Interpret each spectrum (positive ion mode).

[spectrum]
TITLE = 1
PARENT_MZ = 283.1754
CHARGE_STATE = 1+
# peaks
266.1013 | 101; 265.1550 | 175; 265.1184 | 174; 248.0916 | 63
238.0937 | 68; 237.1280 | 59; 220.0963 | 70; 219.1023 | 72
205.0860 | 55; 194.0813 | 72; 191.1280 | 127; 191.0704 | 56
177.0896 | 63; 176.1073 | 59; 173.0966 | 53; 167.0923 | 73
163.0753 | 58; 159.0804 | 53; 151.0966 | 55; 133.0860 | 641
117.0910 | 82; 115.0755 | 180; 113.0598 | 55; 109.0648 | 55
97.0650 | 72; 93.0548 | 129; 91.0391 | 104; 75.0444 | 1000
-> Tentative formulas, best first: C12H27O7+, score 0.62. Top candidate: [M+H]+ of C12H26O7. Under C12H27O7+: assigned ions: 191.1280 C9H19O4+, 167.0923 C6H15O5+, 151.0966 C6H15O4+, 133.0860 C6H13O3+, 117.0910 C6H13O2+, 115.0755 C6H11O2+, 113.0598 C6H9O2+, 109.0648 C7H9O+, 97.0650 C6H9O+, 93.0548 C3H9O3+, 91.0391 C3H7O3+, 75.0444 C3H7O2+. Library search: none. Retention 2.8 min.

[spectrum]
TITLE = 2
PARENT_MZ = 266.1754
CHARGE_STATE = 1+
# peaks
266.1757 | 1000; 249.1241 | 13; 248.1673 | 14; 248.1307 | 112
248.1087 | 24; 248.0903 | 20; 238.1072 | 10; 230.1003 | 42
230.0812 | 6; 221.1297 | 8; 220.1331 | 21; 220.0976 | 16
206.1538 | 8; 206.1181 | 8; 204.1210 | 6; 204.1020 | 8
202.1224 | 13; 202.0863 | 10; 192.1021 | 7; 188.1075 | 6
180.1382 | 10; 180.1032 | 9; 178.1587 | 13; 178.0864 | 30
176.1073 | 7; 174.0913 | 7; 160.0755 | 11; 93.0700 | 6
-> Ion formula probably C15H24NO3+. Retention 2.8 min.

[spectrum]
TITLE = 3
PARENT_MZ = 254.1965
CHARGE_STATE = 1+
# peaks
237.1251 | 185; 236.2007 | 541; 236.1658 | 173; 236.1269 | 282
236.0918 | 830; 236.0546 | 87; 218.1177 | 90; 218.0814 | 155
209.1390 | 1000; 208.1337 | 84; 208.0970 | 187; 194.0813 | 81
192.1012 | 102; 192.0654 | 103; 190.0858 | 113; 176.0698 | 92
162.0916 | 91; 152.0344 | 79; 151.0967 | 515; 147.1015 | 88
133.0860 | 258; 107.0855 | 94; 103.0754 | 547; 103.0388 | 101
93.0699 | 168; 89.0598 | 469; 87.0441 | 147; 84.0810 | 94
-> C11H28NO5+; most likely C11H24O5 as [M+NH4]+. No structure assigned. Estimated probability 0.86. Retention 2.8 min.
Peak assignments: 87.0441 C4H7O2+ (C7H21NO3 lost); 89.0598 C4H9O2+ (C7H19NO3 lost); 93.0699 C7H9+ (C4H19NO5 lost); 103.0388 C4H7O3+ (C7H21NO2 lost); 103.0754 C5H11O2+ (C6H17NO3 lost); 107.0855 C8H11+ (C3H17NO5 lost); 133.0860 C6H13O3+ (C5H15NO2 lost); 151.0967 C6H15O4+ (C5H13NO lost); 209.1390 C9H21O5+ (C2H7N lost)

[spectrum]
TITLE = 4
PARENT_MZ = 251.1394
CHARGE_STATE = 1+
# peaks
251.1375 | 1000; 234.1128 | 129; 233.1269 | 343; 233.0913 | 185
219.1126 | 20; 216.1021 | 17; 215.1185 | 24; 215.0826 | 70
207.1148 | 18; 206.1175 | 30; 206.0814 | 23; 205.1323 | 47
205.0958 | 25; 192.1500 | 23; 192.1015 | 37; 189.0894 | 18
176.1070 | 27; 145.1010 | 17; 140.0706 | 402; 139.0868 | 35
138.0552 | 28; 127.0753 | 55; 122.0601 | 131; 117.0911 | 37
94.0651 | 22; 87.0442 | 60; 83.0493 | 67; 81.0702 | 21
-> Losses from the precursor: NH3 to 234.1128. Fragments with one fitting formula: 140.0706 C7H10NO2+, 139.0868 C7H11N2O+, 138.0552 C7H8NO2+, 127.0753 C7H11O2+, 122.0601 C7H8NO+, 117.0911 C6H13O2+, 94.0651 C6H8N+, 87.0442 C4H7O2+, 83.0493 C5H7O+, 81.0702 C6H9+. No formula scored well. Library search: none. Retention 2.8 min.

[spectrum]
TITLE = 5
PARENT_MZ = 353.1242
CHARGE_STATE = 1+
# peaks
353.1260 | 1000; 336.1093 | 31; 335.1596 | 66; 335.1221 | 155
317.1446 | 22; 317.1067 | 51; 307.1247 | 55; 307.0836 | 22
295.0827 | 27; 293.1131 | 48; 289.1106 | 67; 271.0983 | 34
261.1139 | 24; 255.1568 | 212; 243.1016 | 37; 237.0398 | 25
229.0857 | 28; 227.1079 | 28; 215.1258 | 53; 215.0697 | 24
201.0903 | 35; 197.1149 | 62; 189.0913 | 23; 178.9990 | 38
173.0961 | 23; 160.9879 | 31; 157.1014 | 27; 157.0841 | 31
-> Ion formula probably C12H26NaO8S+. This scan alone may not settle the call. Retention 2.9 min.

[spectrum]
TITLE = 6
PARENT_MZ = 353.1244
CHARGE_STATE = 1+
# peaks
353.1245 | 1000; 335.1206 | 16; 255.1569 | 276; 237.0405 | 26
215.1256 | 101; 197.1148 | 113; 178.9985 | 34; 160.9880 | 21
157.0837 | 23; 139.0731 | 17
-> C12H26NaO8S+; most likely C12H26O8S as [M+Na]+. No structure assigned. Estimated probability 0.74. Retention 3.0 min.
Peak assignments: 139.0731 C6H12NaO2+; 157.0837 C6H14NaO3+ (C6H12O5S lost); 160.9880 C3H6NaO4S+ (C9H20O4 lost); 197.1148 C9H18NaO3+ (C3H8O5S lost); 215.1256 C9H20NaO4+ (C3H6O4S lost); 237.0405 C6H14NaO6S+ (C6H12O2 lost); 255.1569 C12H24NaO4+ (H2O4S lost); 353.1245 C12H26NaO8S+ precursor

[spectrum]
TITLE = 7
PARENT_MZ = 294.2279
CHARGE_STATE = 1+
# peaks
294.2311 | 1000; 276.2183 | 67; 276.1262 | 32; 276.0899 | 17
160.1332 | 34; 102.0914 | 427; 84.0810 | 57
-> Tentative formulas, best first: C14H32NO5+, score 0.91. Top candidate: [M+H]+ of C14H31NO5. Under C14H32NO5+: peaks explained: 160.1332 C8H18NO2+, 102.0914 C5H12NO+, 84.0810 C5H10N+. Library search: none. Retention 3.2 min.

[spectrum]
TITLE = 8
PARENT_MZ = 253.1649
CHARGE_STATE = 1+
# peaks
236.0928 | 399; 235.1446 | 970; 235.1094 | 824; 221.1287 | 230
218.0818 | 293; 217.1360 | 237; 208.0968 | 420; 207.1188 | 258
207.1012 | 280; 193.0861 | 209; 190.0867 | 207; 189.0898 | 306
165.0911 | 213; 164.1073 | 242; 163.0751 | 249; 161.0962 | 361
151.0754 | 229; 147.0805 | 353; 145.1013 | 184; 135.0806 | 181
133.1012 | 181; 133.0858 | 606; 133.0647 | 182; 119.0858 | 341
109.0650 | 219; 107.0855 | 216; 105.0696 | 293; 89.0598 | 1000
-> Fragments with one fitting formula: 164.1073 C10H14NO+, 133.0858 C6H13O3+, 89.0598 C4H9O2+. No formula scored well. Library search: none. Retention 3.2 min.

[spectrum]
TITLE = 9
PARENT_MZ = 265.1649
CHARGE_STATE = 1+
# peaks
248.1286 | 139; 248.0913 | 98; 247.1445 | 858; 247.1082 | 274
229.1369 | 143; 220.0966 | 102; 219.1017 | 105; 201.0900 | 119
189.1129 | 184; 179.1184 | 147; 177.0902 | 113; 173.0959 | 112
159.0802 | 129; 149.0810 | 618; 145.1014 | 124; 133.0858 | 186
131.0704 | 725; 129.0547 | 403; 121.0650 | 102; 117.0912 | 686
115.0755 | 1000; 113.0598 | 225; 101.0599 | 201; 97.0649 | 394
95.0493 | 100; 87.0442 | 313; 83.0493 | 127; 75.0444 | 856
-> Fragments with one fitting formula: 149.0810 C6H13O4+, 133.0858 C6H13O3+, 131.0704 C6H11O3+, 117.0912 C6H13O2+, 115.0755 C6H11O2+, 101.0599 C5H9O2+, 87.0442 C4H7O2+, 75.0444 C3H7O2+. No formula scored well. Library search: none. Retention 3.4 min.

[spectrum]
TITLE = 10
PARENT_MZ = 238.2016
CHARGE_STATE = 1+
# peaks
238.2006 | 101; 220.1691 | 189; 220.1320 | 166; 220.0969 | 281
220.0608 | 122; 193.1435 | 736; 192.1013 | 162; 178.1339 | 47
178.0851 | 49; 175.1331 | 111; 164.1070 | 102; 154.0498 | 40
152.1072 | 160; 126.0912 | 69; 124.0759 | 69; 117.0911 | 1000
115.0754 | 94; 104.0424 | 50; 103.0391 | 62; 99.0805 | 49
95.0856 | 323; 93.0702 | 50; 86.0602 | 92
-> C11H28NO4+; most likely C11H24O4 as [M+NH4]+. No structure assigned. Estimated probability 0.83. Retention 3.5 min.
Peak assignments: 93.0702 C7H9+ (C4H19NO4 lost); 95.0856 C7H11+ (C4H17NO4 lost); 99.0805 C6H11O+ (C5H17NO3 lost); 103.0391 C4H7O3+ (C7H21NO lost); 115.0754 C6H11O2+ (C5H17NO2 lost); 117.0911 C6H13O2+ (C5H15NO2 lost); 175.1331 C9H19O3+ (C2H9NO lost); 193.1435 C9H21O4+ (C2H7N lost); 238.2006 C11H28NO4+ precursor

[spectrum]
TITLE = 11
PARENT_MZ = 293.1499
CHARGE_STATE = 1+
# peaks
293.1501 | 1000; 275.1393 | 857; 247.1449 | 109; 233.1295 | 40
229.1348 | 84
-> [M+H]+ of C15H20N2O4; best candidate, uncertain: Epiderstatin, CC1CC(C)C(O)=NC1=CC(=O)CC1CC(=O)N=C(O)C1. Estimated probability 0.54. Retention 3.5 min.
Ranked candidates for C15H20N2O4 [M+H]+: Epiderstatin, CC1CC(C)C(O)=NC1=CC(=O)CC1CC(=O)N=C(O)C1: 54%; CC1(C)CC(=N)C(=C(O)CC2CC(=O)NC(=O)C2)C(=O)C1: 3%; none of these: 43%
Peak assignments: 247.1449 C14H19N2O2+ (CH2O2 lost); 275.1393 C15H19N2O3+ (H2O lost); 293.1501 C15H21N2O4+ precursor

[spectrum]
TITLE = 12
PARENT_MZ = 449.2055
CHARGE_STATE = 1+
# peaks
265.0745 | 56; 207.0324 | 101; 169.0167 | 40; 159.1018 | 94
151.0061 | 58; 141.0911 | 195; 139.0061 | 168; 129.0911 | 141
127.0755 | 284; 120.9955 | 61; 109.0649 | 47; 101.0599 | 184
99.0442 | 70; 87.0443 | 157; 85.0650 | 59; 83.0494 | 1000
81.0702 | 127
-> Ion formula probably C17H37O11S+. Estimated probability 0.68. Retention 3.5 min.
Ranked candidates for C17H36O11S [M+H]+: CC(O)COCC(COCC(C)O)(COCC(C)O)COCC(O)CS(=O)(=O)O (in silico): 10%; none of these: 90%
Peak assignments: 81.0702 C6H9+; 83.0494 C5H7O+; 85.0650 C5H9O+; 87.0443 C4H7O2+; 99.0442 C5H7O2+; 101.0599 C5H9O2+; 109.0649 C7H9O+; 120.9955 C3H5O3S+; 127.0755 C7H11O2+; 129.0911 C7H13O2+; 139.0061 C3H7O4S+; 141.0911 C8H13O2+; 151.0061 C4H7O4S+; 159.1018 C8H15O3+; 169.0167 C4H9O5S+; 207.0324 C7H11O5S+

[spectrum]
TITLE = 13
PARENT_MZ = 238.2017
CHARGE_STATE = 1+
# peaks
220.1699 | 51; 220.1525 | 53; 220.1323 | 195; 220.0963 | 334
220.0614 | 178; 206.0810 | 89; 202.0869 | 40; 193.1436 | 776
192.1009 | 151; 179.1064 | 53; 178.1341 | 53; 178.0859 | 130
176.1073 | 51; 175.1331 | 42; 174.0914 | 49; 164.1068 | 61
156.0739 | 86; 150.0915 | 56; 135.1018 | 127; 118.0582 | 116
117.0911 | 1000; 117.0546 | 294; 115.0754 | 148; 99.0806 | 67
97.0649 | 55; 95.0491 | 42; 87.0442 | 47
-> Ion formula probably C11H28NO4+. Estimated probability 0.64. Retention 3.6 min.
Peak assignments: 87.0442 C4H7O2+ (C7H21NO2 lost); 95.0491 C6H7O+ (C5H21NO3 lost); 97.0649 C6H9O+ (C5H19NO3 lost); 99.0806 C6H11O+ (C5H17NO3 lost); 115.0754 C6H11O2+ (C5H17NO2 lost); 117.0546 C5H9O3+ (C6H19NO lost); 117.0911 C6H13O2+ (C5H15NO2 lost); 135.1018 C6H15O3+ (C5H13NO lost); 175.1331 C9H19O3+ (C2H9NO lost); 193.1436 C9H21O4+ (C2H7N lost)

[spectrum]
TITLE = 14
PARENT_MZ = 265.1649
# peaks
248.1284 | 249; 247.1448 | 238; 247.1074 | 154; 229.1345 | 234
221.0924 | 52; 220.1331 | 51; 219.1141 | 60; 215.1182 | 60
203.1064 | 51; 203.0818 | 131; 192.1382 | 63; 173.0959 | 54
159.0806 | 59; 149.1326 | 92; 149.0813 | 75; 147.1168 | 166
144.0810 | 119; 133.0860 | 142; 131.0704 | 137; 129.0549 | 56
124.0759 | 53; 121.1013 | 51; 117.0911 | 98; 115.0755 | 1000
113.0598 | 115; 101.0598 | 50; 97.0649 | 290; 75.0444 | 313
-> Fragments with one fitting formula: 144.0810 C10H10N+, 133.0860 C6H13O3+, 131.0704 C6H11O3+, 124.0759 C7H10NO+, 117.0911 C6H13O2+, 115.0755 C6H11O2+, 101.0598 C5H9O2+, 75.0444 C3H7O2+. Tentative formulas, best first: C12H25O6+, score 0.35. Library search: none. Retention 3.6 min.

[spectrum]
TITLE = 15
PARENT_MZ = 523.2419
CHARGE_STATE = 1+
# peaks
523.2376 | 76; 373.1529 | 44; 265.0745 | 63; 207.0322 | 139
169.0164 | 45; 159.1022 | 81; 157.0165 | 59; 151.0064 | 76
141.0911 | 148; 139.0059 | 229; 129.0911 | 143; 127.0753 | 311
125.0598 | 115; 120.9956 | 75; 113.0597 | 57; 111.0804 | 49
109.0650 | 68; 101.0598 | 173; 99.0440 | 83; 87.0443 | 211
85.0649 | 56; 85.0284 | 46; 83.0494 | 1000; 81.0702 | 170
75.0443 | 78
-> Fragments with one fitting formula: 159.1022 C8H15O3+, 141.0911 C8H13O2+, 129.0911 C7H13O2+, 127.0753 C7H11O2+, 125.0598 C7H9O2+, 113.0597 C6H9O2+, 109.0650 C7H9O+, 101.0598 C5H9O2+, 99.0440 C5H7O2+, 87.0443 C4H7O2+, 85.0649 C5H9O+, 83.0494 C5H7O+, 81.0702 C6H9+, 75.0443 C3H7O2+. No formula scored well. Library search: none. Retention 3.6 min.

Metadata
Source given for the study: environmental samples
MS platform: Q Exactive
Study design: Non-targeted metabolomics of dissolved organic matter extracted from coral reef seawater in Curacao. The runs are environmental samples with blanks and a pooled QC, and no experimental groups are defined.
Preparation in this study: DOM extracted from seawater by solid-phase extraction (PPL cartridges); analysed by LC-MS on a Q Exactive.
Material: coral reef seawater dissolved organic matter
Extract: solid-phase extraction (PPL)
Method: Q Exactive LC-MS
Setting: coral reef
Data set: DOM - Curacao Coral Reef
Keywords: DOM, Coral Reef, Curacao, non-targted Metabolomics
